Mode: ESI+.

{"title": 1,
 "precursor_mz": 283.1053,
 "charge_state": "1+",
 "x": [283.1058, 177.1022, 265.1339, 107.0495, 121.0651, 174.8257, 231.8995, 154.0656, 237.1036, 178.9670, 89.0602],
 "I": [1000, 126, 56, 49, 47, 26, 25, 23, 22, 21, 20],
 "ion": ["C14H16N2NaO3+ (precursor)", "C10H13N2O+", "", "C7H7O+", "C8H9O+", "", "", "C11H8N+", "", "", ""]}
Annotation: Ion C14H16N2NaO3+, likely [M+Na]+ of C14H16N2O3; structure open. Confidence 0.75. tR 185 s.

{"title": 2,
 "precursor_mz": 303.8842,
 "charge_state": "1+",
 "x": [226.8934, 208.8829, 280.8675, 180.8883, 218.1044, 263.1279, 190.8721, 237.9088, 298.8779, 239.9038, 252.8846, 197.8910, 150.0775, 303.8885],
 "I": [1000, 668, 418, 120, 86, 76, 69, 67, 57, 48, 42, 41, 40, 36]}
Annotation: Reads as inorganic or metal-containing ion. Confidence 0.80. tR 186 s.

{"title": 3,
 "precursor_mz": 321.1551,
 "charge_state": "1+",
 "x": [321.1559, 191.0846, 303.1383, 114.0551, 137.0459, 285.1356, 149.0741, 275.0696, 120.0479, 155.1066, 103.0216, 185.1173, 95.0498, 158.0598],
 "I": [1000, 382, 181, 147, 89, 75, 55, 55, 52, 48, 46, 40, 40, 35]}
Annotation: Small ions: 155.1066 C9H15O2+, 114.0551 C5H8NO2+, 95.0498 C6H7O+. tR 190 s.

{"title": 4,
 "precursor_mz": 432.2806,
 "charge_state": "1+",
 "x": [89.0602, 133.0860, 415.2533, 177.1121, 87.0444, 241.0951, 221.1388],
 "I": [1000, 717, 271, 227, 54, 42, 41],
 "ion": ["C4H9O2+", "C6H13O3+", "C18H39O10+", "C8H17O4+", "C4H7O2+", "", "C10H21O5+"]}
Annotation: [M+NH4]+ of C18H38O10, probably Nonaethylene glycol, OCCOCCOCCOCCOCCOCCOCCOCCOCCO. Confidence 0.88. tR 191 s.
Ranked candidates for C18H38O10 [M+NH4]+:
  Nonaethylene glycol, OCCOCCOCCOCCOCCOCCOCCOCCOCCO 0.88
  other 0.12

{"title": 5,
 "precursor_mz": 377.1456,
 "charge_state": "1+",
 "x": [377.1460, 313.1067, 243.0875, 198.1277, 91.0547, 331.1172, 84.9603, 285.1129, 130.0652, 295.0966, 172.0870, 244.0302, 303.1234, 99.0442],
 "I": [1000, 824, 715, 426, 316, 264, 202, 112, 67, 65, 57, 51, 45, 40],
 "ion": ["C17H21N4O6+ (precursor)", "C16H15N3O4+•", "", "C14H16N+", "C7H7+", "C16H17N3O5+•", "", "", "C9H8N+", "", "C10H10N3+", "", "", "C5H7O2+"]}
Annotation: Tentatively Riboflavin, Cc1cc2nc3c(=O)[nH]c(=O)nc-3n(CC(O)C(O)C(O)CO)c2cc1C or a related isomer (C17H20N4O6, [M+H]+). Likely class: Pteridines and derivatives. Confidence 0.68. tR 194 s.
Ranked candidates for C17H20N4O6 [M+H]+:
  Riboflavin, Cc1cc2nc3c(=O)[nH]c(=O)nc-3n(CC(O)C(O)C(O)CO)c2cc1C 0.47
  Cc1cc2nc(-c3nnco3)c(=O)n(CC(O)C(O)C(O)CO)c2cc1C 0.10
  Cc1cc2nc3[nH]c(=O)n(CC(O)C(O)C(O)CO)c(=O)c3nc2cc1C 0.09
  Cc1cccc2c1nc1c(=O)n(C)c(=O)nc-1n2CC(O)C(O)C(O)CO 0.06
  Cc1cc(CC(O)C(O)C(O)CO)c2nc3[nH]c(=O)[nH]c(=O)c3nc2c1C 0.04
  other 0.24

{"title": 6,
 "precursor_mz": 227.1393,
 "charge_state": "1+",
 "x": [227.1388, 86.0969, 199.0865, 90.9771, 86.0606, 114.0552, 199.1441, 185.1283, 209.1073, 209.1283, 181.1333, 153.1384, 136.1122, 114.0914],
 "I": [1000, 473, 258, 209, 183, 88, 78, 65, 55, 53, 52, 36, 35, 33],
 "ion": ["C11H19N2O3+ (precursor)", "C5H12N+", "", "", "C4H8NO+", "C5H8NO2+", "C10H19N2O2+", "C9H17N2O2+", "", "C11H17N2O2+", "C10H17N2O+", "C9H17N2+", "C9H14N+", "C6H12NO+"]}
Annotation: Tentatively cyclo(L-Leu-L-4-Hyp), CC(C)CC1NC(=O)C2CC(O)CN2C1=O or a related isomer (C11H18N2O3, [M+H]+). Likely class: Carboxylic acids and derivatives. Confidence 0.53. tR 195 s.

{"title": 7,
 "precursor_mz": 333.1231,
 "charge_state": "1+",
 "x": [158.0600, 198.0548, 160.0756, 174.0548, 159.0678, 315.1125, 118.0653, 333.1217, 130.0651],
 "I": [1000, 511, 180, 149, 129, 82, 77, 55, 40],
 "ion": ["C10H8NO+", "C12H8NO2+", "C10H10NO+", "C10H8NO2+", "C10H9NO+•", "C20H15N2O2+", "C8H8N+", "C20H17N2O3+ (precursor)", "C9H8N+"]}
Annotation: Ion C20H17N2O3+, likely [M+H]+ of C20H16N2O3; structure open. Confidence 0.84. tR 196 s.

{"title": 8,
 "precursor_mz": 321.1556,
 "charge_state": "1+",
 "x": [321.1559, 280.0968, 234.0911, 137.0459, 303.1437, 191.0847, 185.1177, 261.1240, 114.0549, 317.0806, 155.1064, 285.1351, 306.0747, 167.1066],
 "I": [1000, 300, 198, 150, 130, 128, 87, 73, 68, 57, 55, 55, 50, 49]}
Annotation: Losses from the precursor: 2 H2O to 285.1351. Small ions: 114.0549 C5H8NO2+. tR 198 s.

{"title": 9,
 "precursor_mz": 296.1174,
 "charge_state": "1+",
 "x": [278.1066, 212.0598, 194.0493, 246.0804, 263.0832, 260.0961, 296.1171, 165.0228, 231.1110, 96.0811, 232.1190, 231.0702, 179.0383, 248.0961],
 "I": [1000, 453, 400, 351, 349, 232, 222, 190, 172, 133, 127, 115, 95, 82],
 "ion": ["C12H16N5OS+", "C7H10N5OS+", "C7H8N5S+", "C11H12N5S+", "C11H13N5OS+•", "C12H14N5S+", "C12H18N5O2S+ (precursor)", "C6H5N4S+", "C11H13N5O+•", "C6H10N+", "C11H14N5O+", "C11H11N4S+", "C7H7N4S+", "C11H14N5S+"]}
Annotation: Best ion formula, uncertain: C12H18N5O2S+. Confidence 0.81. tR 199 s.

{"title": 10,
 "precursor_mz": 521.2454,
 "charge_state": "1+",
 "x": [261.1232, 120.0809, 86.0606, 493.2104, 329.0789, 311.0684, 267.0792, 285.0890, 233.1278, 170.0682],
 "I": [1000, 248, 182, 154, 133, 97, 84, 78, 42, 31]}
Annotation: Small ions: 120.0809 C8H10N+, 86.0606 C4H8NO+. tR 200 s.

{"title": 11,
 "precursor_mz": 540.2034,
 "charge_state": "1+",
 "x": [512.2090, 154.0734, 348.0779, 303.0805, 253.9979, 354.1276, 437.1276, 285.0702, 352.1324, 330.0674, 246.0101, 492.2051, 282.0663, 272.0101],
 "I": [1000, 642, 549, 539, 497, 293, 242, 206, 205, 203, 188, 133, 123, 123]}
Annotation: Losses from the precursor: CO to 512.2090. tR 201 s.

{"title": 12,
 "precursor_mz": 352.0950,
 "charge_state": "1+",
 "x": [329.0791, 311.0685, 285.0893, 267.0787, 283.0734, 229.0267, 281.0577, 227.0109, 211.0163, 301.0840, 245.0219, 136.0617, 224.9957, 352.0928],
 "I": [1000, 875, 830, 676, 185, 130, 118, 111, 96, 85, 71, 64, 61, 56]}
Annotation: Probably not a sample metabolite as such: iron adduct ion, FeC14H22N3O4+. A better scan would help confirm this. Confidence 0.87. tR 201 s.

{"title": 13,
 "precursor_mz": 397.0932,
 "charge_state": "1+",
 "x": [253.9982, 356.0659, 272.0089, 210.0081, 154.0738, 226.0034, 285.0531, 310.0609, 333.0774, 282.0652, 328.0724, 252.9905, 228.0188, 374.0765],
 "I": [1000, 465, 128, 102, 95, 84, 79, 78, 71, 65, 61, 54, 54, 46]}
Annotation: Probably not a sample metabolite as such: iron adduct ion, FeC17H25O7+. Confidence 0.53. tR 202 s.

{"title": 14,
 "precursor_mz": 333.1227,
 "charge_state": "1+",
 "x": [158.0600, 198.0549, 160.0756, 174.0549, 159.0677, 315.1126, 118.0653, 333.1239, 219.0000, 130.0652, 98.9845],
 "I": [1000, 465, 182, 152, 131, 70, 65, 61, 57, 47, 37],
 "ion": ["C10H8NO+", "C12H8NO2+", "C10H10NO+", "C10H8NO2+", "C10H9NO+•", "C20H15N2O2+", "C8H8N+", "C20H17N2O3+ (precursor)", "", "C9H8N+", ""]}
Annotation: Ion C20H17N2O3+, likely [M+H]+ of C20H16N2O3; structure open. Confidence 0.84. tR 202 s.

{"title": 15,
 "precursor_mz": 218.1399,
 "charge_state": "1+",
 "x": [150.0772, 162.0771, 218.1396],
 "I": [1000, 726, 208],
 "ion": ["C6H8N5+", "C7H8N5+", "C11H16N5+ (precursor)"]}
Annotation: Tentatively 9-methyl-N-(3-methylbut-2-enyl)purin-6-amine, CC(C)=CCNc1ncnc2c1ncn2C (C11H15N5, [M+H]+). Confidence 0.51. tR 202 s.
Ranked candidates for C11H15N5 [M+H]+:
  9-methyl-N-(3-methylbut-2-enyl)purin-6-amine, CC(C)=CCNc1ncnc2c1ncn2C 0.51
  CC(C)=CCNc1ncnc2c1cnn2C 0.07
  7-methyl-N-(3-methylbut-2-enyl)purin-6-amine, CC(C)=CCNc1ncnc2ncn(C)c12 0.07
  other 0.35

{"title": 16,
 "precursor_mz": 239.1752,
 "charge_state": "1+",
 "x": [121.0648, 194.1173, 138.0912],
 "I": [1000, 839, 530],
 "ion": ["C8H9O+", "C11H16NO2+", "C8H12NO+"]}
Annotation: Ion C13H23N2O2+, likely [M+NH4]+ of C13H19NO2; structure open. Likely class: Phenols. Confidence 0.87. tR 203 s.
Ranked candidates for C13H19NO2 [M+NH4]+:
  CCC(C)C(=O)NCCc1ccc(O)cc1 0.13
  C5:0 Tyramine, CCCCC(=O)NCCc1ccc(O)cc1 0.08
  N-[2-(4-hydroxyphenyl)ethyl]-3-methylbutanamide, CC(C)CC(=O)NCCc1ccc(O)cc1 0.06
  other 0.73

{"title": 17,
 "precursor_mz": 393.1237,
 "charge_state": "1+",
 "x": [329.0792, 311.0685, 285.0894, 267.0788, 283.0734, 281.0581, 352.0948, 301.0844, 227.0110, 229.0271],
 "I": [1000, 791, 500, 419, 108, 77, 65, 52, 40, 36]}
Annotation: Probably not a sample metabolite as such: iron adduct ion, FeC18H27NO5+. Confidence 0.68. tR 204 s.

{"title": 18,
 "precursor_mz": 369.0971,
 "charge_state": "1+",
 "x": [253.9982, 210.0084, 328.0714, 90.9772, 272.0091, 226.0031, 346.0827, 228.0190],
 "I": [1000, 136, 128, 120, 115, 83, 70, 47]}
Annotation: No confident match or formula. tR 205 s.

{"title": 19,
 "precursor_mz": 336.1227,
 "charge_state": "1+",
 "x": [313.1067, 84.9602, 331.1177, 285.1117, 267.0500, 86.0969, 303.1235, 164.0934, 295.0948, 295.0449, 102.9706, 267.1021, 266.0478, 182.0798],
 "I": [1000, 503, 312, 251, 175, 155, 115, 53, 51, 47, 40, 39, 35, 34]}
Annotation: Probably not a sample metabolite as such: calcium adduct ion, CaC14H22N3O4+. Confidence 0.66. tR 206 s.

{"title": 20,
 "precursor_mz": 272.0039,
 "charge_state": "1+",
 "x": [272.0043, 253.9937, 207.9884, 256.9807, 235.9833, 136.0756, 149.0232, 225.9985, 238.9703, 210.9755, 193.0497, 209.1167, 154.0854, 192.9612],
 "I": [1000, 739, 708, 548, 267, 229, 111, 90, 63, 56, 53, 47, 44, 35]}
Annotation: Losses from the precursor: H2O to 253.9937, 2 H2O to 235.9833, CH2O2 to 225.9985, CH2O2 + H2O to 207.9884. Tentative formulas, best first: C10H10NO4S2+ (86% of fragment height). Top candidate: [M+H]+ of C10H9NO4S2. Under C10H10NO4S2+: fragment formulas: 253.9937 C10H8NO3S2+, 235.9833 C10H6NO2S2+, 225.9985 C9H8NO2S2+, 207.9884 C9H6NOS2+, 193.0497 C10H9O4+, 149.0232 C8H5O3+, 136.0756 C8H10NO+. tR 206 s.

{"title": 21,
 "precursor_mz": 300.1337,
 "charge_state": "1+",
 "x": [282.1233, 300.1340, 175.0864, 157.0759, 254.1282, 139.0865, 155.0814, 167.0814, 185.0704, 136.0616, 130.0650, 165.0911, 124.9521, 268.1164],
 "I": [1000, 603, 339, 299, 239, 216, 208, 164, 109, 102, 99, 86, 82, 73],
 "ion": ["C16H16N3O2+", "C16H18N3O3+ (precursor)", "C10H11N2O+", "C10H9N2+", "C15H16N3O+", "C7H11N2O+", "C7H11N2O2+", "C8H11N2O2+", "C11H9N2O+", "", "C9H8N+", "C10H13O2+", "", ""]}
Annotation: Tentatively O=C1C2CC3(O)c4ccccc4NC3N2C(=O)C2CCCN12 or a related isomer (C16H17N3O3, [M+H]+). Likely class: Indoles and derivatives. Confidence 0.51. tR 206 s.
Ranked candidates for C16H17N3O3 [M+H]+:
  O=C1C2CC3(O)c4ccccc4NC3N2C(=O)C2CCCN12 0.51
  other 0.49

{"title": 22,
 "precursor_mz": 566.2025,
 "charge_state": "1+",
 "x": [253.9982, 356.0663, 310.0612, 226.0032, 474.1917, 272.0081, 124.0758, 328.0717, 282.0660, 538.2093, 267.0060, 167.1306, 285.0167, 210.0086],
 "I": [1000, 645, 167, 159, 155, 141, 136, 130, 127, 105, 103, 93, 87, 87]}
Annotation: Losses from the precursor: CO to 538.2093. Small ions: 124.0758 C7H10NO+. Tentative formulas, best first: C22H36N3O12S+ (100% of fragment height). tR 208 s.

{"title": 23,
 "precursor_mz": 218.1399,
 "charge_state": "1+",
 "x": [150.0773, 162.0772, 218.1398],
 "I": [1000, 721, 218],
 "ion": ["C6H8N5+", "C7H8N5+", "C11H16N5+ (precursor)"]}
Annotation: Tentatively 9-methyl-N-(3-methylbut-2-enyl)purin-6-amine, CC(C)=CCNc1ncnc2c1ncn2C (C11H15N5, [M+H]+). Confidence 0.51. tR 208 s.
Ranked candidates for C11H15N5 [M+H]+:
  9-methyl-N-(3-methylbut-2-enyl)purin-6-amine, CC(C)=CCNc1ncnc2c1ncn2C 0.51
  CC(C)=CCNc1ncnc2c1cnn2C 0.07
  7-methyl-N-(3-methylbut-2-enyl)purin-6-amine, CC(C)=CCNc1ncnc2ncn(C)c12 0.07
  other 0.35

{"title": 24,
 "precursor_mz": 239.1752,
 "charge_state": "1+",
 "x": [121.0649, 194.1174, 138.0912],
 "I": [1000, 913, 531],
 "ion": ["C8H9O+", "C11H16NO2+", "C8H12NO+"]}
Annotation: Ion C13H23N2O2+, likely [M+NH4]+ of C13H19NO2; structure open. Likely class: Phenols. Confidence 0.87. tR 209 s.
Ranked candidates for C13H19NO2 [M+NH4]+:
  CCC(C)C(=O)NCCc1ccc(O)cc1 0.13
  C5:0 Tyramine, CCCCC(=O)NCCc1ccc(O)cc1 0.08
  N-[2-(4-hydroxyphenyl)ethyl]-3-methylbutanamide, CC(C)CC(=O)NCCc1ccc(O)cc1 0.06
  other 0.73

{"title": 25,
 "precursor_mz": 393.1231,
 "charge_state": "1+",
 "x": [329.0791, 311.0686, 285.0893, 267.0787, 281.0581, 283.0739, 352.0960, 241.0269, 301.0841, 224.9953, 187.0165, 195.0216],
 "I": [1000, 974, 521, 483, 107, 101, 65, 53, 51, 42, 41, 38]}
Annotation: Probably not a sample metabolite as such: iron adduct ion, FeC18H27NO5+. Confidence 0.68. tR 210 s.

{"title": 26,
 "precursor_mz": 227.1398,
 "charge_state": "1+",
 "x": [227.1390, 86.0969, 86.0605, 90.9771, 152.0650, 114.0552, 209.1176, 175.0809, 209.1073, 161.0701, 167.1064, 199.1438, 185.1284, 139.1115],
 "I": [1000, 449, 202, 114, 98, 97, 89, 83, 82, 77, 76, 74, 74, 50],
 "ion": ["C11H19N2O3+ (precursor)", "C5H12N+", "C4H8NO+", "", "", "C5H8NO2+", "", "", "", "C9H9N2O+", "C10H15O2+", "C10H19N2O2+", "C9H17N2O2+", "C9H15O+"]}
Annotation: Tentatively cyclo(L-Leu-L-4-Hyp), CC(C)CC1NC(=O)C2CC(O)CN2C1=O or a related isomer (C11H18N2O3, [M+H]+). Likely class: Carboxylic acids and derivatives. Confidence 0.51. tR 211 s.

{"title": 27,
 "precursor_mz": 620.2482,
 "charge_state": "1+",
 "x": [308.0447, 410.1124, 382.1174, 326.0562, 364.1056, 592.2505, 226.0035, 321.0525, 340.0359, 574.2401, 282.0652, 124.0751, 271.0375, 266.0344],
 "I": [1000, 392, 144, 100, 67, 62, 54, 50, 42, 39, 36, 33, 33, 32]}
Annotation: Tentative formulas, best first: C26H42N3O12S+ (100% of fragment height). tR 211 s.

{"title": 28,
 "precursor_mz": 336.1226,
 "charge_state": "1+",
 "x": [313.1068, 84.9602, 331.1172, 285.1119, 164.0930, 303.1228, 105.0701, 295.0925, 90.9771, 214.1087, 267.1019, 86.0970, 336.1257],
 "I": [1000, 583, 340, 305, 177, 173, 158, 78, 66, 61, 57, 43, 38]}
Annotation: Probably not a sample metabolite as such: calcium adduct ion, CaC14H22N3O4+. Confidence 0.66. tR 211 s.

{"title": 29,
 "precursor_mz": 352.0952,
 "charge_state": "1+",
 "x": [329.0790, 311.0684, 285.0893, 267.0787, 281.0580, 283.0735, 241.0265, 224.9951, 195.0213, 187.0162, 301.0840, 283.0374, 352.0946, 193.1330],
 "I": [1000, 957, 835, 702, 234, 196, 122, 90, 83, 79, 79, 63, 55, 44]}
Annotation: Probably not a sample metabolite as such: iron adduct ion, FeC14H22N3O4+. Confidence 0.89. tR 213 s.

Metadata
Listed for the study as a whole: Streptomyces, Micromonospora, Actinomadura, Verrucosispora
Instrument: Q Exactive
This injection: extract: ethyl acetate; time: 7 days; material: bacterial culture crude extract; medium: medium A1; strain: PTE-030; method: Q Exactive, C18, positive mode
Study: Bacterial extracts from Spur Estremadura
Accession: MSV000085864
